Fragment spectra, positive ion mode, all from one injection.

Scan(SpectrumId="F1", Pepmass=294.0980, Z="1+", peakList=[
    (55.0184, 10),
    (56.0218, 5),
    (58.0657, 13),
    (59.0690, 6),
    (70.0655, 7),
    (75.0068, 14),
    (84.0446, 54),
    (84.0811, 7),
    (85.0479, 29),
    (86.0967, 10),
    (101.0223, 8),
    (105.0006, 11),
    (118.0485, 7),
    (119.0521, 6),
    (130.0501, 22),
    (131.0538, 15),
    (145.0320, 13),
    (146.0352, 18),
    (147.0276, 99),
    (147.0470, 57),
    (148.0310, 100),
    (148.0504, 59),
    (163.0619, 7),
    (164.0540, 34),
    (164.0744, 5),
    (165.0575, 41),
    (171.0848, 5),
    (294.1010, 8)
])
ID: Ion formula probably C14H16NO6+. The call may need more than this one scan. It comes off at 175 s.

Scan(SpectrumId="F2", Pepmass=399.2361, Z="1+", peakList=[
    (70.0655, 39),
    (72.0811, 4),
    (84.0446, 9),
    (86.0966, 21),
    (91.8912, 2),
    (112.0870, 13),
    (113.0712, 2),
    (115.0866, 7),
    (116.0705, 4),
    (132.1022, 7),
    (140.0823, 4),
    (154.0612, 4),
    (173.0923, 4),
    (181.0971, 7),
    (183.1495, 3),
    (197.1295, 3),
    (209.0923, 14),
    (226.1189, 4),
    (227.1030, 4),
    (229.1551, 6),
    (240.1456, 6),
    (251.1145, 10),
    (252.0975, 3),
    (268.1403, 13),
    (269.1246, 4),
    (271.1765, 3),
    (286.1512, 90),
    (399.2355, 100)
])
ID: Probably not a sample metabolite as such: magnesium adduct ion, MgC18H35N2O6+. It comes off at 178 s.

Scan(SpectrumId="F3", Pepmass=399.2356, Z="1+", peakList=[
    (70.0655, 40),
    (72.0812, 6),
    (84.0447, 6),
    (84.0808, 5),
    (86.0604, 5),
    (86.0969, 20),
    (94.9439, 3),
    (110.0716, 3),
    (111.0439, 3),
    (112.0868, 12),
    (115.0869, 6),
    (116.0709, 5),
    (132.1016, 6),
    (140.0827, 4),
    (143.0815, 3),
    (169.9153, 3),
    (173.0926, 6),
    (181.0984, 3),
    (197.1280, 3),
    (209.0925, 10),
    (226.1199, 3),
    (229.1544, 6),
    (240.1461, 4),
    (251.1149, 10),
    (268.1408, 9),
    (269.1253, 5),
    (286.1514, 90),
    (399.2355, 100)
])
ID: Probably not a sample metabolite as such: magnesium adduct ion, MgC18H35N2O6+. It comes off at 172 s.

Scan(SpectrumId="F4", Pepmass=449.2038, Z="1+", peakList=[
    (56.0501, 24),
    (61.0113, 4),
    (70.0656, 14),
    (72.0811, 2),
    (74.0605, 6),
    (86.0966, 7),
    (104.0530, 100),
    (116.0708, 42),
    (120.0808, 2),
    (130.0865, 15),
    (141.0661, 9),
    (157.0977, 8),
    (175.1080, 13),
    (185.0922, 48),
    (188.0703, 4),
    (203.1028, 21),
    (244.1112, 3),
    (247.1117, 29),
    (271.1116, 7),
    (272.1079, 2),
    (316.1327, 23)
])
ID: Fragments with one fitting formula: 157.0977 C7H13N2O2+, 141.0661 C6H9N2O2+, 130.0865 C6H12NO2+, 116.0708 C5H10NO2+, 86.0966 C5H12N+, 74.0605 C3H8NO+, 70.0656 C4H8N+, 56.0501 C3H6N+. It comes off at 166 s.

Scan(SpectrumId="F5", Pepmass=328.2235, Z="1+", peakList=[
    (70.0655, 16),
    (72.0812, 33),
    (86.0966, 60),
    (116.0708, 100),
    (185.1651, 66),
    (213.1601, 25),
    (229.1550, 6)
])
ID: [M+H]+ of C16H29N3O4; a weak lead is Leu-Val-Pro, CC(C)CC(N)C(=O)NC(C(=O)N1CCCC1C(=O)O)C(C)C or something close to it. It comes off at 166 s.
Peaks: 229.1550: C11H21N2O3+; 213.1601: C11H21N2O2+; 185.1651: C10H21N2O+; 116.0708: C5H10NO2+; 86.0966: C5H12N+; 72.0812: C4H10N+; 70.0655: C4H8N+
Possible structures for C16H29N3O4 [M+H]+ (probability): 10% Ile-Val-Pro, CCC(C)C(N)C(=O)NC(C(=O)N1CCCC1C(=O)O)C(C)C; 8% Val-Ile-Pro, CCC(C)C(NC(=O)C(N)C(C)C)C(=O)N1CCCC1C(=O)O; 6% Leu-Val-Pro, CC(C)CC(N)C(=O)NC(C(=O)N1CCCC1C(=O)O)C(C)C; 4% Val-Leu-Pro, CC(C)CC(NC(=O)C(N)C(C)C)C(=O)N1CCCC1C(=O)O; 72% none of these

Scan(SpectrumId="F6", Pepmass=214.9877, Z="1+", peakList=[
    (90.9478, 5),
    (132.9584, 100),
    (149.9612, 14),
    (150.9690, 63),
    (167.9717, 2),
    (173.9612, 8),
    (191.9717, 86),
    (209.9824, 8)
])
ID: Reads as inorganic or metal-containing ion. It comes off at 166 s.

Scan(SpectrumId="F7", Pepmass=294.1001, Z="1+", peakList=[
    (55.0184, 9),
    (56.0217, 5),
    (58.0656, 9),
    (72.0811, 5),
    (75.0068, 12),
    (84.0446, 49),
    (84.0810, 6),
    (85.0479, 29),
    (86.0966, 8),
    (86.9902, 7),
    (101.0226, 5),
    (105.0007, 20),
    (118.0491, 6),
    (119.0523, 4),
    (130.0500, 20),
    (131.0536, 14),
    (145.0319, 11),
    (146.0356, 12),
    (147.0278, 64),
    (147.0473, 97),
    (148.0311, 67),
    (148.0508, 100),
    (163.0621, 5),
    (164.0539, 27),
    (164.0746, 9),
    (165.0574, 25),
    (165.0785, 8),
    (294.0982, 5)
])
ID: Losses from the precursor: C5H7NO3 to 165.0574. Fragments with one fitting formula: 130.0500 C5H8NO3+, 86.0966 C5H12N+, 84.0810 C5H10N+, 84.0446 C4H6NO+, 58.0656 C3H8N+, 55.0184 C3H3O+. Often a marker: 84.0446 (glutamate or glutamine fragment); isomers are possible. It comes off at 177 s.

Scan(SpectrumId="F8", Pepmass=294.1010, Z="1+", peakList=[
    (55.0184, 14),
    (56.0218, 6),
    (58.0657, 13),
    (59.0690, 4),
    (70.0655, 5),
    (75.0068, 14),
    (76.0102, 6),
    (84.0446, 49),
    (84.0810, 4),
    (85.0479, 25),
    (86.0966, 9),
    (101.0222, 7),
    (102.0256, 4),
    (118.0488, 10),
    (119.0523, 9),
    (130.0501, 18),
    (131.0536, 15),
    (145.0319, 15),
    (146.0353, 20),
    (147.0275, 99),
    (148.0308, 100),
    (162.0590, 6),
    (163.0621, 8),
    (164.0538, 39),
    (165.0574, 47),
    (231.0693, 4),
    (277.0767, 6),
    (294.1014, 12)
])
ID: Losses from the precursor: C5H7NO3 to 165.0574. Fragments with one fitting formula: 130.0501 C5H8NO3+, 86.0966 C5H12N+, 84.0446 C4H6NO+, 58.0657 C3H8N+, 55.0184 C3H3O+. Often a marker: 84.0446 (glutamate or glutamine fragment); isomers are possible. It comes off at 166 s.

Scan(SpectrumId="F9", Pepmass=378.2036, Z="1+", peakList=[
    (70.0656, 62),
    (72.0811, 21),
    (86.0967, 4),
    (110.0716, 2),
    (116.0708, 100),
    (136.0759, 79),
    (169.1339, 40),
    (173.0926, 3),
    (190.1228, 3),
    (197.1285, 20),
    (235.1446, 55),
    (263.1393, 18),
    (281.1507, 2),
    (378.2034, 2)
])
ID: [M+H]+ of C19H27N3O5; a weak lead is Tyr-Val-Pro, CC(C)C(NC(=O)C(N)Cc1ccc(O)cc1)C(=O)N1CCCC1C(=O)O or something close to it. It comes off at 169 s.
Peaks: 378.2034: precursor; 263.1393: C14H19N2O3+; 235.1446: C13H19N2O2+; 197.1285: C10H17N2O2+; 169.1339: C9H17N2O+; 136.0759: C8H10NO+; 116.0708: C5H10NO2+; 72.0811: C4H10N+; 70.0656: C4H8N+
Possible structures for C19H27N3O5 [M+H]+ (probability): 27% Val-Tyr-Pro, CC(C)C(N)C(=O)NC(Cc1ccc(O)cc1)C(=O)N1CCCC1C(=O)O; 20% Tyr-Val-Pro, CC(C)C(NC(=O)C(N)Cc1ccc(O)cc1)C(=O)N1CCCC1C(=O)O; 53% none of these

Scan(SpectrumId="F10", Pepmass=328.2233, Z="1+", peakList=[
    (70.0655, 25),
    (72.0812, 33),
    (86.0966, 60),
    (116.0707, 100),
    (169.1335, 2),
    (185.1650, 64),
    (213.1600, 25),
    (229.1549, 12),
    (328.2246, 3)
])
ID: [M+H]+ of C16H29N3O4; a weak lead is Leu-Val-Pro, CC(C)CC(N)C(=O)NC(C(=O)N1CCCC1C(=O)O)C(C)C or something close to it. It comes off at 178 s.
Peaks: 328.2246: precursor; 229.1549: C11H21N2O3+; 213.1600: C11H21N2O2+; 185.1650: C10H21N2O+; 116.0707: C5H10NO2+; 86.0966: C5H12N+; 72.0812: C4H10N+; 70.0655: C4H8N+
Possible structures for C16H29N3O4 [M+H]+ (probability): 10% Ile-Val-Pro, CCC(C)C(N)C(=O)NC(C(=O)N1CCCC1C(=O)O)C(C)C; 8% Val-Ile-Pro, CCC(C)C(NC(=O)C(N)C(C)C)C(=O)N1CCCC1C(=O)O; 6% Leu-Val-Pro, CC(C)CC(N)C(=O)NC(C(=O)N1CCCC1C(=O)O)C(C)C; 4% Val-Leu-Pro, CC(C)CC(NC(=O)C(N)C(C)C)C(=O)N1CCCC1C(=O)O; 72% none of these

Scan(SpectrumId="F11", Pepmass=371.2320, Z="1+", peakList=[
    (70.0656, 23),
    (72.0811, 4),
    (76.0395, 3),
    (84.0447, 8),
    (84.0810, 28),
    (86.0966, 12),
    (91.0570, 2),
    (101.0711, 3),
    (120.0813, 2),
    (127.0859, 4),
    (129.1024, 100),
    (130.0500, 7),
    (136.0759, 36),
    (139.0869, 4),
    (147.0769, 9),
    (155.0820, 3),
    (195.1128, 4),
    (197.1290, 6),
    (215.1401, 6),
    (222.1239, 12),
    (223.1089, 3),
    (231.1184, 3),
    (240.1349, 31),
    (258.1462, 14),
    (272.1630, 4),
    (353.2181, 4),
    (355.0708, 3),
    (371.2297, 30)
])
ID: Fragments with one fitting formula: 147.0769 C5H11N2O3+, 136.0759 C8H10NO+, 130.0500 C5H8NO3+, 129.1024 C6H13N2O+, 86.0966 C5H12N+, 84.0810 C5H10N+, 84.0447 C4H6NO+, 70.0656 C4H8N+. Often a marker: 136.0759 (tyrosine immonium), 84.0810 (lysine or pipecolate immonium), 70.0656 (proline immonium); isomers are possible. It comes off at 168 s.

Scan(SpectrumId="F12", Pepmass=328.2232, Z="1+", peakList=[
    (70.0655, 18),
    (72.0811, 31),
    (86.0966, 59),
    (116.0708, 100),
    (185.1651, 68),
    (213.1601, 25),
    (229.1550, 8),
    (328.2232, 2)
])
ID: [M+H]+ of C16H29N3O4; a weak lead is Leu-Val-Pro, CC(C)CC(N)C(=O)NC(C(=O)N1CCCC1C(=O)O)C(C)C or something close to it. It comes off at 172 s.
Peaks: 328.2232: precursor; 229.1550: C11H21N2O3+; 213.1601: C11H21N2O2+; 185.1651: C10H21N2O+; 116.0708: C5H10NO2+; 86.0966: C5H12N+; 72.0811: C4H10N+; 70.0655: C4H8N+
Possible structures for C16H29N3O4 [M+H]+ (probability): 10% Ile-Val-Pro, CCC(C)C(N)C(=O)NC(C(=O)N1CCCC1C(=O)O)C(C)C; 8% Val-Ile-Pro, CCC(C)C(NC(=O)C(N)C(C)C)C(=O)N1CCCC1C(=O)O; 6% Leu-Val-Pro, CC(C)CC(N)C(=O)NC(C(=O)N1CCCC1C(=O)O)C(C)C; 4% Val-Leu-Pro, CC(C)CC(NC(=O)C(N)C(C)C)C(=O)N1CCCC1C(=O)O; 72% none of these

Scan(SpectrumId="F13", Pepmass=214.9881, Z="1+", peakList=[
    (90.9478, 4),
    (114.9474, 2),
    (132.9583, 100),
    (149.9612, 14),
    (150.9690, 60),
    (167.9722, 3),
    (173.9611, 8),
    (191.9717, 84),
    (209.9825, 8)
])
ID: Reads as inorganic or metal-containing ion. It comes off at 175 s.

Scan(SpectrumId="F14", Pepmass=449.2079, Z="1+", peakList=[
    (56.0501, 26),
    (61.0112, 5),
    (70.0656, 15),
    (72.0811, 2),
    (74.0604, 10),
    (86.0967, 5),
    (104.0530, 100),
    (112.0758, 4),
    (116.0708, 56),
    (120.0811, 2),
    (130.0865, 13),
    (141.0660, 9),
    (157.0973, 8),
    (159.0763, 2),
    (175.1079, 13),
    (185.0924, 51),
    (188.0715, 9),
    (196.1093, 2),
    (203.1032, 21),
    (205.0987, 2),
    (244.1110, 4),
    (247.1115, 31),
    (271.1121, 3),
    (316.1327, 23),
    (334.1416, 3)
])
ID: [M+H]+ of C18H32N4O7S; a weak lead is CSCCC(NC(=O)C(NC(=O)C(N)C(C)O)C(C)O)C(=O)N1CCCC1C(=O)O or something close to it. It comes off at 165 s.
Peaks: 316.1327: C13H22N3O4S+; 247.1115: C10H19N2O3S+; 244.1110: C10H18N3O2S+; 203.1032: C8H15N2O4+; 188.0715: C11H10NO2+; 185.0924: C8H13N2O3+; 175.1079: C7H15N2O3+; 157.0973: C7H13N2O2+; 141.0660: C6H9N2O2+; 130.0865: C6H12NO2+; 116.0708: C5H10NO2+; 104.0530: C4H10NS+; 86.0967: C5H12N+; 74.0604: C3H8NO+; 70.0656: C4H8N+; 61.0112: C2H5S+; 56.0501: C3H6N+
Possible structures for C18H32N4O7S [M+H]+ (probability): 56% CSCCC(NC(=O)C(NC(=O)C(N)C(C)O)C(C)O)C(=O)N1CCCC1C(=O)O; 44% none of these

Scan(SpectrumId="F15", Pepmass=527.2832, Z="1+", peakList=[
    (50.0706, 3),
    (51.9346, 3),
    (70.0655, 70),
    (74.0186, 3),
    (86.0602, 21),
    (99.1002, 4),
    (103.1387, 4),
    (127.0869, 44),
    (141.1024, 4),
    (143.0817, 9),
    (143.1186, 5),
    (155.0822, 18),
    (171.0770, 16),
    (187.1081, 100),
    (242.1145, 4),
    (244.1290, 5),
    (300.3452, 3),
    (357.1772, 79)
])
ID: C23H39N6O8+; most likely C23H38N6O8 as [M+H]+. No structure assigned. It comes off at 167 s.
Peaks: 357.1772: C15H25N4O6+; 244.1290: C10H18N3O4+; 187.1081: C8H15N2O3+; 171.0770: C7H11N2O3+; 155.0822: C7H11N2O2+; 143.1186: C7H15N2O+; 143.0817: C6H11N2O2+; 127.0869: C6H11N2O+; 86.0602: C4H8NO+; 70.0655: C4H8N+

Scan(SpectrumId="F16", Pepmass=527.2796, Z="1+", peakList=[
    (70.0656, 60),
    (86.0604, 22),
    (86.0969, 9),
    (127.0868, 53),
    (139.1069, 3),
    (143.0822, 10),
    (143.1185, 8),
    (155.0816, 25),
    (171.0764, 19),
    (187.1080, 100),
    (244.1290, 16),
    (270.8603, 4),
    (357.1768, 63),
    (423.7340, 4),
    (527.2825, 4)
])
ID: Fragments with one fitting formula: 171.0764 C7H11N2O3+, 155.0816 C7H11N2O2+, 143.1185 C7H15N2O+, 143.0822 C6H11N2O2+, 127.0868 C6H11N2O+, 86.0969 C5H12N+, 86.0604 C4H8NO+, 70.0656 C4H8N+. Often a marker: 70.0656 (proline immonium); isomers are possible. It comes off at 168 s.

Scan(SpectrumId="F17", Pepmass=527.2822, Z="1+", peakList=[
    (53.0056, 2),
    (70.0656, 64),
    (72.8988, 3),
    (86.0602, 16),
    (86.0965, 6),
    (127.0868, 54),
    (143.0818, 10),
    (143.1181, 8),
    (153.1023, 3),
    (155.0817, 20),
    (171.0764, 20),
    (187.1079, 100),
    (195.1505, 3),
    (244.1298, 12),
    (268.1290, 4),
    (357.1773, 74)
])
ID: C23H39N6O8+; most likely C23H38N6O8 as [M+H]+. No structure assigned. It comes off at 173 s.
Peaks: 357.1773: C15H25N4O6+; 244.1298: C10H18N3O4+; 187.1079: C8H15N2O3+; 171.0764: C7H11N2O3+; 155.0817: C7H11N2O2+; 143.1181: C7H15N2O+; 143.0818: C6H11N2O2+; 127.0868: C6H11N2O+; 86.0965: C5H12N+; 86.0602: C4H8NO+; 70.0656: C4H8N+

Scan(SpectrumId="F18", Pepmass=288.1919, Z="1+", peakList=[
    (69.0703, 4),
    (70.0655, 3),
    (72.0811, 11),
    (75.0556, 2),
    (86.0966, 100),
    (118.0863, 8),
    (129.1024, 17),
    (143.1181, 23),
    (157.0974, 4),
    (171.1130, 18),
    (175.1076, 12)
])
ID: [M+H]+ of C13H25N3O4; a weak lead is Ile-Gly-Val, CCC(C)C(N)C(=O)NCC(=O)NC(C(=O)O)C(C)C or something close to it. It comes off at 169 s.
Peaks: 175.1076: C7H15N2O3+; 171.1130: C8H15N2O2+; 143.1181: C7H15N2O+; 129.1024: C6H13N2O+; 118.0863: C5H12NO2+; 86.0966: C5H12N+; 72.0811: C4H10N+; 69.0703: C5H9+
Possible structures for C13H25N3O4 [M+H]+ (probability): 57% Ile-Gly-Val, CCC(C)C(N)C(=O)NCC(=O)NC(C(=O)O)C(C)C; 6% Leu-Gly-Val, CC(C)CC(N)C(=O)NCC(=O)NC(C(=O)O)C(C)C; 37% none of these

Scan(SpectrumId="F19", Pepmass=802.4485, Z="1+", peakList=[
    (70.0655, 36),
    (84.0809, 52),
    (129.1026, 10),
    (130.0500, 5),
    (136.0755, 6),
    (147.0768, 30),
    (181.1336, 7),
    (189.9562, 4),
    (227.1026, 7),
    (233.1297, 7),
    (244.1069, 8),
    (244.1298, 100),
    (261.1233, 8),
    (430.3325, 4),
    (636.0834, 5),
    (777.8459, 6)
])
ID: [M+H]+ of C38H59N9O10; a weak lead is CC(NC(=O)C(N)CCCCN)C(=O)NC(C(=O)N1CCCC1C(=O)NC(Cc1ccc(O)cc1)C(=O)N1CCCC1C(=O)NC(CCC(N)=O)C(=O)O)C(C)C or something close to it. It comes off at 167 s.
Peaks: 430.3325: C27H44NO3+; 261.1233: C14H17N2O3+; 244.1298: C10H18N3O4+; 233.1297: C13H17N2O2+; 227.1026: C10H15N2O4+; 181.1336: C10H17N2O+; 147.0768: C5H11N2O3+; 136.0755: C8H10NO+; 130.0500: C5H8NO3+; 129.1026: C6H13N2O+; 84.0809: C5H10N+; 70.0655: C4H8N+
Possible structures for C38H59N9O10 [M+H]+ (probability): 70% CC(NC(=O)C(N)CCCCN)C(=O)NC(C(=O)N1CCCC1C(=O)NC(Cc1ccc(O)cc1)C(=O)N1CCCC1C(=O)NC(CCC(N)=O)C(=O)O)C(C)C; 30% none of these

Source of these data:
Source given for the study: 818|Bacteroides thetaiotaomicron
Instrument: Q Exactive
Preparation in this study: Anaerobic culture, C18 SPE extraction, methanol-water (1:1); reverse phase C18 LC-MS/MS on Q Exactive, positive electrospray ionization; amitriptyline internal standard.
Medium: PSB
Time: 0 h
Treatment: Onions extract
Method: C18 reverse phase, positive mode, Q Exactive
Extract: C18 SPE, methanol-water (1:1)
Title: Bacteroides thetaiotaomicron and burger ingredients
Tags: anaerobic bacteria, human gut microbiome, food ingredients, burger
